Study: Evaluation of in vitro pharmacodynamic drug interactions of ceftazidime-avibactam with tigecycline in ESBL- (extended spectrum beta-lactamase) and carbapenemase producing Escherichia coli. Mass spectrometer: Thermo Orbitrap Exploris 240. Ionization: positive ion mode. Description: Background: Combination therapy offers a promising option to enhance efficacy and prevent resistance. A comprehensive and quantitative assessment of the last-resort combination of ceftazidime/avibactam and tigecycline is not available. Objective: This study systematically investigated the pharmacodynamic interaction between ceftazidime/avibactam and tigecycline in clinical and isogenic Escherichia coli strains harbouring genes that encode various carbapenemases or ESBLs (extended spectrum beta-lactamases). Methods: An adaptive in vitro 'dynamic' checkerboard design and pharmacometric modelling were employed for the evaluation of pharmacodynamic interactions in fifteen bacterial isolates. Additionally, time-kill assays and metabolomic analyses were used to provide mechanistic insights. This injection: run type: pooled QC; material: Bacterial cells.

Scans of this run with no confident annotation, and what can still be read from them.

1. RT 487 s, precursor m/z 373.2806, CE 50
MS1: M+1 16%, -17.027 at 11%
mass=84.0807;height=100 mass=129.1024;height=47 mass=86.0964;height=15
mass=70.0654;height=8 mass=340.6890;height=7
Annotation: [M+H]+ of C18H36N4O4; a weak lead is Leu-Lys-Leu, CC(C)CC(N)C(=O)NC(CCCCN)C(=O)NC(CC(C)C)C(=O)O or something close to it. Class: Polypeptides.
Peak assignments: 70.0654 = C4H8N+ | 84.0807 = C5H10N+ | 86.0964 = C5H12N+ | 129.1024 = C6H13N2O+

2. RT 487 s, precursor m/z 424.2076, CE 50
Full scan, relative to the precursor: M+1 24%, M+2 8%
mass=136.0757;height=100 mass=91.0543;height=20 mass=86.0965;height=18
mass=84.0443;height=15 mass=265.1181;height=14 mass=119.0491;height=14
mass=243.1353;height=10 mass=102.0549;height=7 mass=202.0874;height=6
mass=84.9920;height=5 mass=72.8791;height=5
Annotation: [M+H]+ of C20H29N3O7; a weak lead is Tyr-Ile-Glu, CCC(C)C(NC(=O)C(N)Cc1ccc(O)cc1)C(=O)NC(CCC(=O)O)C(=O)O or something close to it.
Ranked candidates for C20H29N3O7 [M+H]+: Tyr-Leu-Glu, CC(C)CC(NC(=O)C(N)Cc1ccc(O)cc1)C(=O)NC(CCC(=O)O)C(=O)O: 0.30 | Tyr-Ile-Glu, CCC(C)C(NC(=O)C(N)Cc1ccc(O)cc1)C(=O)NC(CCC(=O)O)C(=O)O: 0.05 | Tyr-Glu-Leu, CC(C)CC(NC(=O)C(CCC(=O)O)NC(=O)C(N)Cc1ccc(O)cc1)C(=O)O: 0.03 | none of these: 0.62
Peak assignments: 84.0443 = C4H6NO+ | 84.9920 = C3HO3+ | 86.0965 = C5H12N+ | 91.0543 = C7H7+ | 102.0549 = C4H8NO2+ | 119.0491 = C8H7O+ | 136.0757 = C8H10NO+ | 265.1181 = C13H17N2O4+

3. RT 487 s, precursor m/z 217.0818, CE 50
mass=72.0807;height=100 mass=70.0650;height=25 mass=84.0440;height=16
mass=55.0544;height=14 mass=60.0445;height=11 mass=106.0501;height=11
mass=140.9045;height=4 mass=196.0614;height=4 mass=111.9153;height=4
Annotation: Tentative composition C8H13N2O5+. The spectrum may be mixed.
Ranked candidates: O=C1CCC(C(=O)NC(CO)C(=O)O)N1 as [M+H]+: 0.08 | H-glu-ser-oh, NC(CCC(=O)O)C(=O)NC(CO)C(=O)O as [M+H-H2O]+: 0.04 | none of these: 0.88
Peak assignments: 55.0544 = C4H7+ | 60.0445 = C2H6NO+ | 70.0650 = C4H8N+ | 72.0807 = C4H10N+ | 84.0440 = C4H6NO+ | 106.0501 = C3H8NO3+

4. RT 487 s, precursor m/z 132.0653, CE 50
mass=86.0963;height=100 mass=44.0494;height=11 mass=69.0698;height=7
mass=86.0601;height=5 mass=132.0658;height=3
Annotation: Ion formula C5H10NO3+; adduct and structure open. Some main peaks are unassigned, so the spectrum may be mixed. The spectrum may be mixed.

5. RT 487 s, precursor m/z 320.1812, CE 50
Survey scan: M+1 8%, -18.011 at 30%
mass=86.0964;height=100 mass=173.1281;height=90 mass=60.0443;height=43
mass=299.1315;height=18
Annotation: Tentative composition C13H26N3O6+.
Ranked candidates for C13H25N3O6 [M+H]+: Ser-Ile-Thr, CCC(C)C(NC(=O)C(N)CO)C(=O)NC(C(=O)O)C(C)O: 0.07 | Ser-Leu-Thr, CC(C)CC(NC(=O)C(N)CO)C(=O)NC(C(=O)O)C(C)O: 0.07 | Leu-Ser-Thr, CC(C)CC(N)C(=O)NC(CO)C(=O)NC(C(=O)O)C(C)O: 0.04 | none of these: 0.82
Peak assignments: 60.0443 = C2H6NO+ | 86.0964 = C5H12N+ | 173.1281 = C8H17N2O2+

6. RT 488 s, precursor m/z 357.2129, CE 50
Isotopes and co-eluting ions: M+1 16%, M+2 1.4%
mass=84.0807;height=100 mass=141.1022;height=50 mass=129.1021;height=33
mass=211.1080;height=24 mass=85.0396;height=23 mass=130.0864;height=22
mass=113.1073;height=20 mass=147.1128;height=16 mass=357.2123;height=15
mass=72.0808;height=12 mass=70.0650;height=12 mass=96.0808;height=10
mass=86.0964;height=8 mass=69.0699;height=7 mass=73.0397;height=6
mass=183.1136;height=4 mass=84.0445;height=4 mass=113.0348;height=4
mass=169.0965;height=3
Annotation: Ion C16H29N4O5+, likely [M+H]+ of C16H28N4O5; structure open.
Ranked candidates for C16H28N4O5 [M+H]+: PyroGlu-Val-Lys, CC(C)C(NC(=O)C1CCC(=O)N1)C(=O)NC(CCCCN)C(=O)O: 0.26 | none of these: 0.74
Peak assignments: 69.0699 = C5H9+ | 70.0650 = C4H8N+ | 72.0808 = C4H10N+ | 73.0397 = C2H5N2O+ | 84.0445 = C4H6NO+ | 84.0807 = C5H10N+ | 85.0396 = C3H5N2O+ | 86.0964 = C5H12N+ | 96.0808 = C6H10N+ | 113.1073 = C6H13N2+ | 129.1021 = C6H13N2O+ | 130.0864 = C6H12NO2+ | 141.1022 = C7H13N2O+ | 147.1128 = C6H15N2O2+ | 183.1136 = C9H15N2O2+ | 211.1080 = C10H15N2O3+ | 357.2123 = C16H29N4O5+ (precursor)

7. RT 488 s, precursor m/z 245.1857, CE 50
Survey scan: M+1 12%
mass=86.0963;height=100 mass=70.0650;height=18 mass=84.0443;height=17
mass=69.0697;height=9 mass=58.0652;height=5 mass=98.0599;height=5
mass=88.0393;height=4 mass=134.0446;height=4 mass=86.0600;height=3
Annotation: [M+H]+ of C12H24N2O3; a weak lead is H-Leu-Ile-OH, CCC(C)C(NC(=O)C(N)CC(C)C)C(=O)O or something close to it.
Peak assignments: 58.0652 = C3H8N+ | 69.0697 = C5H9+ | 70.0650 = C4H8N+ | 84.0443 = C4H6NO+ | 86.0963 = C5H12N+ | 98.0599 = C5H8NO+

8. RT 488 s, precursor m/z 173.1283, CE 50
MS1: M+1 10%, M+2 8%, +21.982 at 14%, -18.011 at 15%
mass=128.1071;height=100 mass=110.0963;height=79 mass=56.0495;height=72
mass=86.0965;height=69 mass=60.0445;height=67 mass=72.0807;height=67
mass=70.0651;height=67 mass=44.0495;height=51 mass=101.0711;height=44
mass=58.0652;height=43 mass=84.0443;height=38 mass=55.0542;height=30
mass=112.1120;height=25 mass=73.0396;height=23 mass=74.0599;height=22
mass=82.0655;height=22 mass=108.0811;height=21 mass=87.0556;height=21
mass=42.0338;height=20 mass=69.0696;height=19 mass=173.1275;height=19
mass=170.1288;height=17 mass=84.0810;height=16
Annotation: Ion C8H17N2O2+, likely [M+H]+ of C8H16N2O2; structure open.
Peak assignments: 42.0338 = C2H4N+ | 44.0495 = C2H6N+ | 55.0542 = C4H7+ | 56.0495 = C3H6N+ | 58.0652 = C3H8N+ | 60.0445 = C2H6NO+ | 69.0696 = C5H9+ | 70.0651 = C4H8N+ | 72.0807 = C4H10N+ | 73.0396 = C2H5N2O+ | 74.0599 = C3H8NO+ | 82.0655 = C5H8N+ | 84.0443 = C4H6NO+ | 84.0810 = C5H10N+ | 86.0965 = C5H12N+ | 87.0556 = C3H7N2O+ | 101.0711 = C4H9N2O+ | 108.0811 = C7H10N+ | 110.0963 = C7H12N+ | 112.1120 = C7H14N+ | 128.1071 = C7H14NO+ | 173.1275 = C8H17N2O2+ (precursor)
